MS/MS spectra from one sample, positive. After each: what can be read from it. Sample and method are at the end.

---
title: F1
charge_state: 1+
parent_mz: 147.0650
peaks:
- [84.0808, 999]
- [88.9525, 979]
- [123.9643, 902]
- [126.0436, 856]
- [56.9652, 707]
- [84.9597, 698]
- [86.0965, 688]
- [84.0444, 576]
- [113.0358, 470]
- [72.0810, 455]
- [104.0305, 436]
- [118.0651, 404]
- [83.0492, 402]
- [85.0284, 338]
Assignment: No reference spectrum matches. No confident formula. Losses from the precursor: CH2O2 + H2O to 83.0492. Low-mass fragments fit 85.0284 C4H5O2+, 84.0808 C5H10N+, 84.0444 C4H6NO+, 83.0492 C5H7O+. Retention time: 0.9 min.

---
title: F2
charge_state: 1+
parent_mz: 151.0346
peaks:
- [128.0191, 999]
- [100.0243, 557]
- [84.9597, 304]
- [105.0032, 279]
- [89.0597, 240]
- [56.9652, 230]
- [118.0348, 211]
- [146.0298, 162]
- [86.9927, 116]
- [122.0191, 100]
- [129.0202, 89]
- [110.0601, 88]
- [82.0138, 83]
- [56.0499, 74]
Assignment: Probably not a sample metabolite as such: magnesium adduct ion, MgC5H7N2O2+. A better scan would help confirm this. Retention time: 0.9 min.

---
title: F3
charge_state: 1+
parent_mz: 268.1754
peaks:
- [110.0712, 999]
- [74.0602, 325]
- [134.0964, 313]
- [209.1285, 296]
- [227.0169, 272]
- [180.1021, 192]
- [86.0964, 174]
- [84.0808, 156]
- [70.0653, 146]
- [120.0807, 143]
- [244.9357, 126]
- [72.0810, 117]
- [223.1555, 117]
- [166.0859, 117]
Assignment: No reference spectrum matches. No confident formula. Low-mass fragments fit 110.0712 C5H8N3+, 86.0964 C5H12N+, 74.0602 C3H8NO+, 72.0810 C4H10N+. Retention time: 0.9 min.

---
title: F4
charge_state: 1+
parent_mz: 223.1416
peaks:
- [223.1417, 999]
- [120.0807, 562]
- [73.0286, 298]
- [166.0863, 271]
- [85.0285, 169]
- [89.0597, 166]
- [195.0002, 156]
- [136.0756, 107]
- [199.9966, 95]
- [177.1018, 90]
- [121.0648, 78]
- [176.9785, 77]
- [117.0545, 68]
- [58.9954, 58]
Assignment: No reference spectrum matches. No confident formula. Low-mass fragments fit 89.0597 C4H9O2+, 85.0285 C4H5O2+, 73.0286 C3H5O2+. Retention time: 1.0 min.

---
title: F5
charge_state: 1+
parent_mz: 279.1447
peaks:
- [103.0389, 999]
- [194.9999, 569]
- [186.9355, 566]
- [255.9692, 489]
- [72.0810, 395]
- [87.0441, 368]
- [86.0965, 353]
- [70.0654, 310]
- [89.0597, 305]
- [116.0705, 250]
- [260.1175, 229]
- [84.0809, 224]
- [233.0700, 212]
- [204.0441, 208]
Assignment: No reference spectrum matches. No confident formula. Low-mass fragments fit 116.0705 C5H10NO2+, 103.0389 C4H7O3+, 89.0597 C4H9O2+, 87.0441 C4H7O2+, 86.0965 C5H12N+, 84.0809 C5H10N+, 72.0810 C4H10N+, 70.0654 C4H8N+. Retention time: 0.9 min.

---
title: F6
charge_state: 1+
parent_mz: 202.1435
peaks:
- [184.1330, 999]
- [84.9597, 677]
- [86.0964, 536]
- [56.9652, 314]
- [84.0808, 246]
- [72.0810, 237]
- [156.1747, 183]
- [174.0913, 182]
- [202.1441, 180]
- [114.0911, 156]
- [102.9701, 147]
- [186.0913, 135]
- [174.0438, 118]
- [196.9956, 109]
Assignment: Likely formula C10H19NO3 ([M+H]+, ion C10H20NO3+). Retention time: 0.9 min.
Peaks:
  202.1441: C10H20NO3+ precursor
  184.1330: C10H18NO2+ (H2O lost)
  114.0911: C6H12NO+ (C4H8O2 lost)
  86.0964: C5H12N+
  84.0808: C5H10N+
  72.0810: C4H10N+

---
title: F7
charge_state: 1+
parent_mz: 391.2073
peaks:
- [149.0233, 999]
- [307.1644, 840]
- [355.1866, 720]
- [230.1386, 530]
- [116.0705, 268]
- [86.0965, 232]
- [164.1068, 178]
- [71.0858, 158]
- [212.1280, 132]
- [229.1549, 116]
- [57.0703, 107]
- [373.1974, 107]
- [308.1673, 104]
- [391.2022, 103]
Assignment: Likely formula C17H30N2O8 ([M+H]+, ion C17H31N2O8+). Likely class: Carboxylic acids and derivatives. A better scan would help confirm this. Retention time: 0.9 min.
Peaks:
  373.1974: C17H29N2O7+ (H2O lost)
  355.1866: C17H27N2O6+ (2 H2O lost)
  307.1644: C16H23N2O4+ (CH8O4 lost)
  230.1386: C11H20NO4+
  229.1549: C11H21N2O3+
  212.1280: C11H18NO3+
  164.1068: C10H14NO+
  149.0233: C8H5O3+
  116.0705: C5H10NO2+
  86.0965: C5H12N+
  71.0858: C5H11+
  57.0703: C4H9+
Structure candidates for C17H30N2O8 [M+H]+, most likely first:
  CC(C)CC(NCC(=O)C(O)C(O)C(O)CO)C(=O)N1CCCC1C(=O)O (in silico): 0.13
  none of these: 0.87

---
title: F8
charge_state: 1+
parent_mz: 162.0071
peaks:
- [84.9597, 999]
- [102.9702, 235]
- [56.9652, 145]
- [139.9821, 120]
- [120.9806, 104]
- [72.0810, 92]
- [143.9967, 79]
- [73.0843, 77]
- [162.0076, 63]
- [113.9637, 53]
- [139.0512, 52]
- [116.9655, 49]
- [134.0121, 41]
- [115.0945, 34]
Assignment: Likely metal adduct ion. Retention time: 0.9 min.

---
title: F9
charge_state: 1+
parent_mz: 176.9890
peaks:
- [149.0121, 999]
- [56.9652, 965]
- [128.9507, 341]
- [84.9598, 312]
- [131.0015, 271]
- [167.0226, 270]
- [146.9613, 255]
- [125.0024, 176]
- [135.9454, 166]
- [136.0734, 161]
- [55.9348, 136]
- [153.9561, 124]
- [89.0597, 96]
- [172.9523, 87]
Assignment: Probably not a sample metabolite as such: calcium adduct ion, CaC4H9O3S+. Retention time: 0.9 min.

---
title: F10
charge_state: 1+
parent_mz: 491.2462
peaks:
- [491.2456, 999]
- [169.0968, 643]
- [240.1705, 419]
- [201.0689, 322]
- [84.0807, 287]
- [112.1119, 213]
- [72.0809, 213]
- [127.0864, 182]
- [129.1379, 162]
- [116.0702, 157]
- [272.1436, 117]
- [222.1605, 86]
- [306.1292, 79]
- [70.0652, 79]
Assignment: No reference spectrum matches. No confident formula. Low-mass fragments fit 129.1379 C7H17N2+, 116.0702 C5H10NO2+, 112.1119 C7H14N+, 84.0807 C5H10N+, 72.0809 C4H10N+, 70.0652 C4H8N+. Retention time: 0.9 min.

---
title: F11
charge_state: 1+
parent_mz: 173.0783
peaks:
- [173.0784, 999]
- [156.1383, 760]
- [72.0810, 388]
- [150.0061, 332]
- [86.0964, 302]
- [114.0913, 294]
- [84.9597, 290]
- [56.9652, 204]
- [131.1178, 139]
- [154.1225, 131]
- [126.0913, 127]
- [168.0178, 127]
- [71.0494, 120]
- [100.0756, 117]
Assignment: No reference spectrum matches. No confident formula. Low-mass fragments fit 100.0756 C5H10NO+. Retention time: 0.9 min.

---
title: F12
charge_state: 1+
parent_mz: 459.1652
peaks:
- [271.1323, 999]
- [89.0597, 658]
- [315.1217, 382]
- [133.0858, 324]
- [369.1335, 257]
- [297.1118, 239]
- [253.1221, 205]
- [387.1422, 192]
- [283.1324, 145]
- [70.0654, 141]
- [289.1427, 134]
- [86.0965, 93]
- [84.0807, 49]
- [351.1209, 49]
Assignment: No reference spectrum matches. Tentative formulas, best first: C25H23N4O5+ (92% of fragment height). Losses from the precursor: C6H10O5 to 297.1118, C6H8O6 to 283.1324. Low-mass fragments fit 89.0597 C4H9O2+, 86.0965 C5H12N+, 70.0654 C4H8N+. Retention time: 0.9 min.

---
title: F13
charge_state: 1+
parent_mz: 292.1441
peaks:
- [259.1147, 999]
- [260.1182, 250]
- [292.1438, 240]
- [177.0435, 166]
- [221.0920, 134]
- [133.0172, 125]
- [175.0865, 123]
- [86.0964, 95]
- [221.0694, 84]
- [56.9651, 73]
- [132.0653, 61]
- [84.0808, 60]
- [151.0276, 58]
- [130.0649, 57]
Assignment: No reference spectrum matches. No confident formula. Low-mass fragments fit 130.0649 C9H8N+, 86.0964 C5H12N+, 84.0808 C5H10N+. Retention time: 0.9 min.

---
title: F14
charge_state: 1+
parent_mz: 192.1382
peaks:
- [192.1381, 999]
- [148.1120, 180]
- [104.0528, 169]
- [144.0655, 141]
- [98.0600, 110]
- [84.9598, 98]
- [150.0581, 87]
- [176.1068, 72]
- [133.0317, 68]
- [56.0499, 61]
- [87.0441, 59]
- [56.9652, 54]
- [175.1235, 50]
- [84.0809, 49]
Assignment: Ion formula probably C12H18NO+. A better scan would help confirm this. Retention time: 1.0 min.

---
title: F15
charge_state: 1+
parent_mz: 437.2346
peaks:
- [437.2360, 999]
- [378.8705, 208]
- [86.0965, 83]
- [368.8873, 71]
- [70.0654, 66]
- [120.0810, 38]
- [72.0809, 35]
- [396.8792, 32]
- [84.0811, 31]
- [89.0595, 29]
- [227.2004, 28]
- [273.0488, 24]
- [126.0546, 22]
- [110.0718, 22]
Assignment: Ion formula probably C19H34N4NaO6+. Another ion of the same compound would help confirm this. Retention time: 1.0 min.
Peaks:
  437.2360: C19H34N4NaO6+ precursor
  227.2004: C14H27O2+
  126.0546: C6H8NO2+
  120.0810: C8H10N+
  110.0718: C5H8N3+
  89.0595: C4H9O2+
  86.0965: C5H12N+
  84.0811: C5H10N+
  72.0809: C4H10N+
  70.0654: C4H8N+

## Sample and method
Species: Homo sapiens
Acquired on: Q Exactive
Study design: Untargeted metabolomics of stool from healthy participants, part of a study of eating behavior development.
Extract: ethanol-water (9:1)
Method: C18 RP-UHPLC, Q Exactive, positive mode
Clinical group: healthy
Material: stool
Data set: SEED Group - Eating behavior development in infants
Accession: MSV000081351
